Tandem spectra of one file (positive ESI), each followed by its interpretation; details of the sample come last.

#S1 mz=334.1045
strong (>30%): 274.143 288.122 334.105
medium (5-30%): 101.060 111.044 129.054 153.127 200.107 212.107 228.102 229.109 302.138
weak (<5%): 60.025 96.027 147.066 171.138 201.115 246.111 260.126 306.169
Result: Likely metal adduct ion. Retention time: 4.9 min.

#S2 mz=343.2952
strong (>30%): 240.232 [C15H30NO+] 298.107
medium (5-30%): 241.236 316.118
weak (<5%): 95.086 183.175
Result: Ion formula C19H39N2O3+; adduct and structure open. Class: Carboxylic acids and derivatives. A better scan would help confirm this. Retention time: 4.9 min.

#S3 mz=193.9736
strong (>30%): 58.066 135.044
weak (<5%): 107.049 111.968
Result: Likely inorganic or metal-containing ion. A better scan would help confirm this. Retention time: 5.2 min.

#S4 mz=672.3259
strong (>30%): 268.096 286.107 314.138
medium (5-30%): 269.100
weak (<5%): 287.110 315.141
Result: Candidate ion formulas, none certain: C32H50NO14+ (100% of fragment height). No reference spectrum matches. Retention time: 5.4 min.

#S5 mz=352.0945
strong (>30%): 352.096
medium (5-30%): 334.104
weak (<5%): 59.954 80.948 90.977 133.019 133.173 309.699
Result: Tentative composition C18H19KNO4+. Another ion of the same compound would help confirm this. Retention time: 5.4 min.

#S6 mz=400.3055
strong (>30%): 57.070 [C4H9+ from *C(C)(C)C] 89.060 121.065 [C8H9O+] 165.091 [C10H13O2+] 271.153 [C14H23O5+ from *c1ccc(OCCOCCOCCOCCO)cc1]
medium (5-30%): 71.086 [C5H11+ from *CC(C)(C)C] 83.085 [C6H11+] 85.101 [C6H13+] 111.044 [C6H7O2+] 129.055 [C6H9O3+] 133.086 199.073 209.117 [C12H17O3+] 311.292 [C20H39O2+]
weak (<5%): 55.055 [C4H7+] 80.948 82.945 210.019 255.731
Result: [M+NH4]+ of C22H38O5, probably Triton X-45(n=4), CC(C)(C)CC(C)(C)c1ccc(OCCOCCOCCOCCO)cc1. Retention time: 6.4 min.
Structure candidates for C22H38O5 [M+NH4]+, most likely first: Triton X-45(n=4), CC(C)(C)CC(C)(C)c1ccc(OCCOCCOCCOCCO)cc1: 0.70; none of these: 0.30

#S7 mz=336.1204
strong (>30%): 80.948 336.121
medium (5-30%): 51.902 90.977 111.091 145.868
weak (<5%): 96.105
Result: Ion formula C18H19NNaO4+; adduct and structure open. Another ion of the same compound would help confirm this. Retention time: 6.6 min.

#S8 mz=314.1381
strong (>30%): 268.097 [C16H14NO3+] 286.106 [C16H16NO4+]
medium (5-30%): 149.060 [C9H9O2+]
weak (<5%): 107.967 276.041
Result: [M+H]+ of C18H19NO4, probably Coumarin 314, CCOC(=O)c1cc2cc3c4c(c2oc1=O)CCCN4CCC3. Retention time: 8.4 min.
Structure candidates for C18H19NO4 [M+H]+, most likely first: Coumarin 314, CCOC(=O)c1cc2cc3c4c(c2oc1=O)CCCN4CCC3: 0.84; CCOC(=O)c1c(-c2ccccc2)c(C(C)=O)c(=O)n(C)c1C: 0.07; none of these: 0.09

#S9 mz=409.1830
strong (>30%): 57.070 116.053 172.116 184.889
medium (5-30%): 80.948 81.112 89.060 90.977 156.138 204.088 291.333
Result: No confident formula. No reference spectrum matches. Retention time: 8.6 min.

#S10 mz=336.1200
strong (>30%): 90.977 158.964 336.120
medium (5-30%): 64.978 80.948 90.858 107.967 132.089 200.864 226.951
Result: Ion formula C18H19NNaO4+; adduct and structure open. Another ion of the same compound would help confirm this. Much of the strong signal is not assigned to this ion. Retention time: 8.7 min.

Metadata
Mass spectrometer: Q Exactive
Study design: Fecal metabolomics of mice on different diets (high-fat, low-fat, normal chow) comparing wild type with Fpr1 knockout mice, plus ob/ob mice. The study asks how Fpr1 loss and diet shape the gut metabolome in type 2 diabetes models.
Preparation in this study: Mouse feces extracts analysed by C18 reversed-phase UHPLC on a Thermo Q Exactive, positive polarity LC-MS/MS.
Run type: standard
Data set: SEED - Fpr1
Tags: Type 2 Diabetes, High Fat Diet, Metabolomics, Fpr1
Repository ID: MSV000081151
